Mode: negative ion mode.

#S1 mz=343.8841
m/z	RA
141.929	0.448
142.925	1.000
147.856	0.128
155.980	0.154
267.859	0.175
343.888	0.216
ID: Likely inorganic or metal-containing ion. The spectrum may be mixed. RT = 715 s CE 40.

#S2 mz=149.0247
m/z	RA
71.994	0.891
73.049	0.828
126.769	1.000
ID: Tentative composition C8H5O3-. This scan alone may not settle the call. Some main peaks are unassigned, so the spectrum may be mixed. RT = 716 s CE 40.

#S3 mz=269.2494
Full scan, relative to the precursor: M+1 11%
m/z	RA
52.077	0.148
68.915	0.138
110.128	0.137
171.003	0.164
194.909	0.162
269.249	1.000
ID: Ion formula C17H33O2-; adduct and structure open. RT = 716 s CE 40.

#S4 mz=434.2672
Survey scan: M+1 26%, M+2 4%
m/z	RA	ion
82.977	0.126
93.045	0.129
180.018	0.129	C7H4N2O4-•
302.293	0.145
350.214	0.125
374.246	1.000	C21H32N3O3-
395.862	0.133
ID: Tentative composition C23H36N3O5-. RT = 717 s CE 40.

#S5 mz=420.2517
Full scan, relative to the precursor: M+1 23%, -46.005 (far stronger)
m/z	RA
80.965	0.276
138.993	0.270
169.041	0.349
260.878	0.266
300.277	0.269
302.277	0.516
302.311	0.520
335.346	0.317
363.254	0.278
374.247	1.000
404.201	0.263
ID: Tentative composition C22H34N3O5-. Some main peaks are unassigned, so the spectrum may be mixed. RT = 718 s CE 40.

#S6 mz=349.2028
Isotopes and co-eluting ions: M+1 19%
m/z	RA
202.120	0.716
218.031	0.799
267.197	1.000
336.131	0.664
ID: Ion formula C20H29O5-; adduct and structure open. RT = 719 s CE 40.

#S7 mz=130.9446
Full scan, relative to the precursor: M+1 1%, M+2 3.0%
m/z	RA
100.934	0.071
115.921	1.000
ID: Likely inorganic or metal-containing ion. RT = 719 s CE 40.

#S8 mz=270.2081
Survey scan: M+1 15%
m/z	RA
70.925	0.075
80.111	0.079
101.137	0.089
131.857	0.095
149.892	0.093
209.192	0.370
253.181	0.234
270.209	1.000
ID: Tentative composition C15H28NO3-. RT = 719 s CE 40.

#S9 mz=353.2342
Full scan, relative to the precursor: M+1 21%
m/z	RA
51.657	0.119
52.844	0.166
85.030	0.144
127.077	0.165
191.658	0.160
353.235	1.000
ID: Tentative composition C20H33O5-. This scan alone may not settle the call. RT = 719 s CE 40.

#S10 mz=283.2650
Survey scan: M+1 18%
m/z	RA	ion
221.191	0.010	C15H25O-
265.182	0.008
283.265	1.000	C18H35O2- (precursor)
ID: [M-H]- of C18H36O2; probably stearic acid, CCCCCCCCCCCCCCCCCC(=O)O or a near isomer. Class: Fatty Acyls. RT = 720 s CE 40.
Ranked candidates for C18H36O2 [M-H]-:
stearic acid, CCCCCCCCCCCCCCCCCC(=O)O: 79%
none of these: 21%

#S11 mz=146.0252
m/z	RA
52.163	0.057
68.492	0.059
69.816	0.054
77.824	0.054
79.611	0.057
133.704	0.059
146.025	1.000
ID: Tentative composition C8H4NO2-. This scan alone may not settle the call. RT = 721 s CE 40.

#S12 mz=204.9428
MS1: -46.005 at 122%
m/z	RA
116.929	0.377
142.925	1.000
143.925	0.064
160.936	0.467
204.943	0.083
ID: Likely inorganic or metal-containing ion. RT = 722 s CE 40.

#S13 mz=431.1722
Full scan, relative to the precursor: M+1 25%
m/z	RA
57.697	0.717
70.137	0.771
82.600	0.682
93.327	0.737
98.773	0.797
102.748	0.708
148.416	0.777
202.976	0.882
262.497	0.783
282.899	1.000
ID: Tentative composition C23H27O8-. This ion alone may not settle the call. Some main peaks are unassigned, so the spectrum may be mixed. RT = 723 s CE 40.

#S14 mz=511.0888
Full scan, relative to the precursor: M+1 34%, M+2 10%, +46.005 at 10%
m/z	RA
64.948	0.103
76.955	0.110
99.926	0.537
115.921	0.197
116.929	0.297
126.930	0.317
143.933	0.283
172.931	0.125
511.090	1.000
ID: Likely inorganic or metal-containing ion. RT = 723 s CE 40.

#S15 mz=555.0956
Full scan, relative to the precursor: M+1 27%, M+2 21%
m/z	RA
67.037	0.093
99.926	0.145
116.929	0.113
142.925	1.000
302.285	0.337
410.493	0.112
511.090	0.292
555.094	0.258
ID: Likely inorganic or metal-containing ion. RT = 723 s CE 40.

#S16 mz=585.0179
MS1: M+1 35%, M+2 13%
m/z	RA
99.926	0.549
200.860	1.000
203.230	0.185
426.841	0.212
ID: Likely inorganic or metal-containing ion. RT = 723 s CE 40.

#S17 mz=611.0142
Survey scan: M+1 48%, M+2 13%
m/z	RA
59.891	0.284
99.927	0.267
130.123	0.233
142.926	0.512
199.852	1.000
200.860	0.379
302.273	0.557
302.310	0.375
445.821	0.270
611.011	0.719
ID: Likely inorganic or metal-containing ion. RT = 724 s CE 40.

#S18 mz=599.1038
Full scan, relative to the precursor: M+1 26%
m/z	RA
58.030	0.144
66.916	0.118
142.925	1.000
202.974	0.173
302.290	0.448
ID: Likely inorganic or metal-containing ion. RT = 724 s CE 40.

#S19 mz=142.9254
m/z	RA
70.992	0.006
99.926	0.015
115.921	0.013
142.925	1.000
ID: Tentative composition C3BrN2-. This scan alone may not settle the call. RT = 725 s CE 40.

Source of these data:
Organism: Mus musculus
Instrument: Thermo Q Exactive HF hybrid Orbitrap
Material: anterior cingulate cortex
Genotype: Shank3b knockout
Run details: chromatography: Reversed phase; Thermo Hypersil GOLD aQ (100 x 2.1mm,1.9um); treatment: KO; sample source: Anterior Cingulate Cortex
Project: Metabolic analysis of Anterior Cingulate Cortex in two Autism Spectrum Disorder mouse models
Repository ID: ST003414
